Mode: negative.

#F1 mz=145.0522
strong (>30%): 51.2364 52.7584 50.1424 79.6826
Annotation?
Composition C7H5N4-; not identified further. This scan alone may not settle the call. Some main peaks are unassigned, so the spectrum may be mixed. tR 1092 s. Energy setting: 77.

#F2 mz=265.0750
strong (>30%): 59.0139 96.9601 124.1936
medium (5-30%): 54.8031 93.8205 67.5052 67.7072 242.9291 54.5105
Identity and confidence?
Ion formula probably C10H17O6S-. Some main peaks are unassigned, so the spectrum may be mixed. tR 1091 s. Energy setting: 77.

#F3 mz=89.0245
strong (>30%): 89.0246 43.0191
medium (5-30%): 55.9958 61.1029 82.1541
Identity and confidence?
Composition C3H5O3-; not identified further. Estimated probability 1.00. tR 1091 s. Energy setting: 77.
Peak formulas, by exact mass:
  m/z 43.0191 C2H3O- (loss of CH2O2)
  m/z 89.0246 precursor

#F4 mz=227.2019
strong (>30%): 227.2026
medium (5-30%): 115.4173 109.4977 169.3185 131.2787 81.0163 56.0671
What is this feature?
Ion formula probably C14H27O2-. This scan alone may not settle the call. Some main peaks are unassigned, so the spectrum may be mixed. tR 1092 s. Energy setting: 77.

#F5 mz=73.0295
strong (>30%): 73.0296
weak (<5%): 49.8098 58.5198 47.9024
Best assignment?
Composition C3H5O2-; not identified further. This scan alone may not settle the call. tR 1091 s. Energy setting: 77.

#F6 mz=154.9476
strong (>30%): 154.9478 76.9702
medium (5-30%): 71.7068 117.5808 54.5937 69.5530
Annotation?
Ion formula probably C2H3O4S2-. This scan alone may not settle the call. The spectrum may be mixed. tR 1092 s. Energy setting: 77.

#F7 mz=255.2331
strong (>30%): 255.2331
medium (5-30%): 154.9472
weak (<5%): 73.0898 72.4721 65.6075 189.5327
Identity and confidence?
Composition C16H31O2-; not identified further. This scan alone may not settle the call. tR 1093 s. Energy setting: 77.

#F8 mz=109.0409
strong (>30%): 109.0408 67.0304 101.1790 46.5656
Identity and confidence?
Likely formula C5H6N2O ([M-H]-, ion C5H5N2O-). This scan alone may not settle the call. Estimated probability 0.92. tR 1092 s. Energy setting: 77.
Possible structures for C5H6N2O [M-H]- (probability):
  39% N-[(Z)-2-cyanoethenyl]acetamide, CC(=O)NC=CC#N
  7% N-(1-cyanoethenyl)acetamide, C=C(C#N)NC(C)=O
  54% none of these
Peak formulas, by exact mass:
  m/z 67.0304 C3H3N2- (loss of C2H2O)
  m/z 109.0408 precursor

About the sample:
Organism or sample type: Escherichia coli
Instrument: Thermo Orbitrap Exploris 240
Sample metadata: dose: 4x MIC; material: bacterial cell pellet; strain: clinical isolate; time: 2 h
Dataset: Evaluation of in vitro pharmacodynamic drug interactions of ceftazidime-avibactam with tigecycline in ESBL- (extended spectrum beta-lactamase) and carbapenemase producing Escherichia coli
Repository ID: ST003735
